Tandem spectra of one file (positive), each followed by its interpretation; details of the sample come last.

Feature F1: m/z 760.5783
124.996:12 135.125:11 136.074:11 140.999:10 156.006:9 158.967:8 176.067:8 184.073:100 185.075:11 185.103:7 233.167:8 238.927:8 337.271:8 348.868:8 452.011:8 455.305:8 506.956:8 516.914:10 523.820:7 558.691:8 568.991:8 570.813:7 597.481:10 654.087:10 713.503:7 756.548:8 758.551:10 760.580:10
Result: A weak lead: PC 34:1, C42H82NO8P, [M+H]+. RT 353 s.
Peak formulas, by exact mass: 136.074 C8H10NO+; 158.967 CH4O7P+; 337.271 C21H37O3+; 760.580 precursor

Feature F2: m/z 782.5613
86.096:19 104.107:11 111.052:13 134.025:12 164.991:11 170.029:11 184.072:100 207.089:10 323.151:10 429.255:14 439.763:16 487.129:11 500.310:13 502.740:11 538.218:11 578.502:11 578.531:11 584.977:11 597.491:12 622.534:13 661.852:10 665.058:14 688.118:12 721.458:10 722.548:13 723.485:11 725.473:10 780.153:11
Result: Best ion formula, uncertain: C42H82NNaO8P+. This ion alone may not settle the call. RT 391 s.
Peak formulas, by exact mass: 86.096 C5H12N+; 104.107 C5H14NO+; 164.991 C2H7NaO5P+; 578.531 C40H68NO+; 723.485 C39H73NaO8P+

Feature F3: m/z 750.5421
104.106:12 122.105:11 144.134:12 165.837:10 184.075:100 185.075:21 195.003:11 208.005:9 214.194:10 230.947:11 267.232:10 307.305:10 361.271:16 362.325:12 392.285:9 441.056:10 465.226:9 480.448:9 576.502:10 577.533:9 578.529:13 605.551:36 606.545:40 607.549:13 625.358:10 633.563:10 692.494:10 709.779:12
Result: Best ion formula, uncertain: C43H77NO7P+. Class: Glycerophospholipids. RT 474 s.
Peak formulas, by exact mass: 104.106 C5H14NO+; 195.003 C5H8O6P+; 267.232 C17H31O2+; 361.271 C23H37O3+; 362.325 C20H44NO4+; 605.551 C39H73O4+; 606.545 C38H72NO4+; 692.494 C40H71NO6P+

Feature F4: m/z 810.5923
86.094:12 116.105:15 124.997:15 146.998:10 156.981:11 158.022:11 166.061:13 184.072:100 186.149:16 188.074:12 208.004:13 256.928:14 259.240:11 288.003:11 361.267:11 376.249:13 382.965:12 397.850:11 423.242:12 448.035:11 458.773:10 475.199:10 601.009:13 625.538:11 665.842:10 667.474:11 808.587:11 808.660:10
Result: A weak lead: PC 38:4, C46H84NO8P, [M+H]+. This scan alone may not settle the call. RT 404 s.
Peak formulas, by exact mass: 158.022 C2H9NO5P+; 166.061 C5H13NO3P+; 186.149 C10H20NO2+; 259.240 C19H31+; 376.249 C22H34NO4+

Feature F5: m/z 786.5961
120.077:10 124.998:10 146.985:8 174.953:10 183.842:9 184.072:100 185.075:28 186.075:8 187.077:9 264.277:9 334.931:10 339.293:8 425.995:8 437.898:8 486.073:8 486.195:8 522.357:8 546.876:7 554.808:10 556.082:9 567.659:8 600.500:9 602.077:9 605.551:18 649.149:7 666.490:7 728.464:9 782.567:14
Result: Best ion formula, uncertain: C44H85NO8P+. Class: Glycerophospholipids. RT 398 s.
Peak formulas, by exact mass: 124.998 C2H6O4P+; 522.357 C26H53NO7P+; 605.551 C39H73O4+

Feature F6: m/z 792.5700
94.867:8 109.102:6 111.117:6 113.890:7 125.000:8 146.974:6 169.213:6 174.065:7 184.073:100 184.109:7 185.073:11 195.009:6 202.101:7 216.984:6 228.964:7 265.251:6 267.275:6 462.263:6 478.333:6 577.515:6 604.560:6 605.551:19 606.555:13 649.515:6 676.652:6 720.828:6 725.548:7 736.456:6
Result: By mass alone: 111.117 C8H15+, 109.102 C8H13+. No confident formula. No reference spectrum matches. RT 456 s.

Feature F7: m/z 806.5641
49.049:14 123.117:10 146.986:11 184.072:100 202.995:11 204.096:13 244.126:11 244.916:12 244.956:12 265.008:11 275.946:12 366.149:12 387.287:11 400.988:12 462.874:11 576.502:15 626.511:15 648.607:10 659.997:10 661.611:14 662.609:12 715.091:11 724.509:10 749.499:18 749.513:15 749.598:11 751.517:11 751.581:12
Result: A weak lead: PC 38:6, C46H80NO8P, [M+H]+. This scan alone may not settle the call. RT 452 s.
Peak formulas, by exact mass: 123.117 C9H15+; 387.287 C25H39O3+; 648.607 C45H78NO+; 661.611 C43H81O4+; 749.513 C43H74O8P+

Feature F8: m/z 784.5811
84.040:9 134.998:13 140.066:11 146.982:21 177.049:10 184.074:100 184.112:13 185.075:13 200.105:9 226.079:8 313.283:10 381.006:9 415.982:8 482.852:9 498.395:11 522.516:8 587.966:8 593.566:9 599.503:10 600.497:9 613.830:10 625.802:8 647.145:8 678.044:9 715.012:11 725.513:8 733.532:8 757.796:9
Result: Likely the lipid PC 36:3 (C44H82NO8P, [M+H]+). RT 384 s.
Peak formulas, by exact mass: 184.112 C13H14N+; 593.566 C42H73O+; 599.503 C39H67O4+; 600.497 C38H66NO4+; 725.513 C41H74O8P+

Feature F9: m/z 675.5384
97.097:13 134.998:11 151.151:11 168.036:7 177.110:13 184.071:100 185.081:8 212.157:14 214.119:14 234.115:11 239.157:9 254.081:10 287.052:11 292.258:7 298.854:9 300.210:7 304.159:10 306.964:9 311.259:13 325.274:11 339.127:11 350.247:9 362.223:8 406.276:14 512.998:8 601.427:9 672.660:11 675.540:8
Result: A weak lead: SM 32:1;O2, C37H75N2O6P, [M+H]+. RT 474 s.
Peak formulas, by exact mass: 214.119 C7H21NO4P+; 675.540 precursor

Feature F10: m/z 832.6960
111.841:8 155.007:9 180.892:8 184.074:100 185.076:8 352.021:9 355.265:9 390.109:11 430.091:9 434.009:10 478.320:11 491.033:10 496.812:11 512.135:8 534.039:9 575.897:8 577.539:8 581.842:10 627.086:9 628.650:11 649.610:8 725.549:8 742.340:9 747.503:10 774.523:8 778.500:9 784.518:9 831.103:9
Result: Best ion formula, uncertain: C47H96N2O7P+. RT 413 s.

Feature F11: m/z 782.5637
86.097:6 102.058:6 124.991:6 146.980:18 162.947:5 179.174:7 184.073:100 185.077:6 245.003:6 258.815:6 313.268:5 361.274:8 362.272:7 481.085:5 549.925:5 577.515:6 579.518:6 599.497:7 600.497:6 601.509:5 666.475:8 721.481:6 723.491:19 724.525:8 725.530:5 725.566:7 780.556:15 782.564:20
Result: Best ion formula, uncertain: C42H82NNaO8P+. Class: Glycerophospholipids. RT 437 s.
Peak formulas, by exact mass: 86.097 C5H12N+; 361.274 C23H37O3+; 600.497 C36H67NNaO4+; 723.491 C39H73NaO8P+; 782.564 precursor

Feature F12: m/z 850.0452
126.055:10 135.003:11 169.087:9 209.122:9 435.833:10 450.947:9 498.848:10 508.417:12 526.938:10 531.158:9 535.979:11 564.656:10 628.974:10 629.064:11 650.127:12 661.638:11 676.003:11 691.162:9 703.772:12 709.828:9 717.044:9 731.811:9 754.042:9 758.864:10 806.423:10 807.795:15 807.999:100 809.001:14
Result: Mass differences fit C3H6 to 807.999. By mass alone: 126.055 C6H8NO2+. No confident formula. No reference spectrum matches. RT 287 s.

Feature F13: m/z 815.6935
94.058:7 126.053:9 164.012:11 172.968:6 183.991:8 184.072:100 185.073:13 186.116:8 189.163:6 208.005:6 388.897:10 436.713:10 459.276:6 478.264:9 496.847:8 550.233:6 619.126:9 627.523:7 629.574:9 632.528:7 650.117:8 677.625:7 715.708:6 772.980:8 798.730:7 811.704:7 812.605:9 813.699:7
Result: A weak lead: SM 42:1;O2, C47H95N2O6P, [M+H]+. RT 423 s.
Peak formulas, by exact mass: 126.053 C6H8NO2+; 189.163 C14H21+; 677.625 C39H86N2O4P+

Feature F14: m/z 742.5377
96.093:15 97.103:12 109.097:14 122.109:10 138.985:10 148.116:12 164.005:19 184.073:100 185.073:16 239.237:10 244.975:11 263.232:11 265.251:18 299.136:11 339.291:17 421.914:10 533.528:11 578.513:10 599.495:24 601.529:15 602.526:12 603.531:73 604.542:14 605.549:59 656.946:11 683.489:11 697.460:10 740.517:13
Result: C41H77NO8P+; most likely C41H76NO8P as [M+H]+. No structure assigned. Class: Glycerophospholipids. RT 475 s.
Peak formulas, by exact mass: 239.237 C16H31O+; 265.251 C18H33O+; 533.528 C36H69O2+; 578.513 C36H68NO4+; 601.529 C36H74O4P+; 602.526 C35H73NO4P+; 603.531 C39H71O4+; 605.549 C39H73O4+
Ranked candidates for C41H76NO8P [M+H]+: CCCCCCCCC=CCCCCCCCC(=O)OCC(COP(=O)(O)OCC=N)OC(=O)CCCCCCCC=CCCCCCCCC: 0.30; other: 0.70

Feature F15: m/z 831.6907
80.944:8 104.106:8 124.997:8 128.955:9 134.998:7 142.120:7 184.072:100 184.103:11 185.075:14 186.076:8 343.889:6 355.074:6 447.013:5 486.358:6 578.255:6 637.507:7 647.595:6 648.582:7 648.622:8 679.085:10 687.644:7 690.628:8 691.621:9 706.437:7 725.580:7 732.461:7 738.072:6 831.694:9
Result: Best ion formula, uncertain: C47H96N2O7P+. RT 426 s.
Peak formulas, by exact mass: 104.106 C5H14NO+; 124.997 C4HN2O3+; 186.076 C8H12NO4+; 831.694 precursor

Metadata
Acquired on: maXis
Run type: blank
Study: 3D WinCF Tubes
Accession: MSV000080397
